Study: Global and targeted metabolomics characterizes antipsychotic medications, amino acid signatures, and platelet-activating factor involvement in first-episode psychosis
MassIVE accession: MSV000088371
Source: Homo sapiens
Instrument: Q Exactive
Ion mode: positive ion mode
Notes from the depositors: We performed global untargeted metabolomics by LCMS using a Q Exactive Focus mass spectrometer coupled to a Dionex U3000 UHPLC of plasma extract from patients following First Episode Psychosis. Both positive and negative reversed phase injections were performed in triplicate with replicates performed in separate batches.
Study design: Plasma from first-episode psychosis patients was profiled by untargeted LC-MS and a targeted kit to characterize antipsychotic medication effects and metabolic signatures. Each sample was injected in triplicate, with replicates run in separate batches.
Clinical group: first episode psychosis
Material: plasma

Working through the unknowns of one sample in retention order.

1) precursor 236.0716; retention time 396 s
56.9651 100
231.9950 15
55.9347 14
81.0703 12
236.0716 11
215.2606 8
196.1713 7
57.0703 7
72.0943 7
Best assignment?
By mass alone: 81.0703 C6H9+, 57.0703 C4H9+.

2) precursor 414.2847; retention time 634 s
119.0856 100 C9H11+
91.0543 23 C7H7+
267.1220 15
341.1941 14
107.0491 13 C7H7O+
65.0387 11 C5H5+
95.0490 9 C6H7O+
53.0390 8 C4H5+
285.1329 7 C14H21O6+
56.9651 4
Identity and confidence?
Best ion formula, uncertain: C22H40NO6+.

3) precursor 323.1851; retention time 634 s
163.1116 100 C11H15O+
323.1852 97 C18H27O5+ precursor
91.0543 30 C7H7+
65.0387 26 C5H5+
71.0493 15 C4H7O+
95.0493 9 C6H7O+
56.9651 8
57.0703 8 C4H9+
83.0493 8 C5H7O+
107.0489 7 C7H7O+
101.0598 7 C5H9O2+
53.0390 5 C4H5+
267.1225 5 C14H19O5+
51.0233 5 C4H3+
79.0541 4 C6H7+
Identity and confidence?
Best ion formula, uncertain: C18H27O5+.
Possible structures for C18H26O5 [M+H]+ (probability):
  CC(C)(C)c1cc(CCC(=O)OCC2(CO)COC2)ccc1O (in silico) 0.14
  other 0.86

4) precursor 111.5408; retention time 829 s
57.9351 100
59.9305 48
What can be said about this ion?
Likely inorganic or metal-containing ion.

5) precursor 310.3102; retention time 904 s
310.3105 100 C20H40NO+ precursor
69.0700 61 C5H9+
57.0702 50 C4H9+
55.0546 45 C4H7+
83.0855 31 C6H11+
91.9213 25
81.0698 23 C6H9+
67.0545 20 C5H7+
95.0854 12 C7H11+
91.9272 11
97.1012 10 C7H13+
109.1010 10 C8H13+
100.0752 10 C5H10NO+
71.0856 10 C5H11+
53.0026 8 C3HO+
293.2841 6 C20H37O+
93.0699 6 C7H9+
209.7996 6
187.7863 6
111.0800 6 C7H11O+
Annotation?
Tentatively the lipid FA 20:1 amide (C20H39NO, [M+H]+).
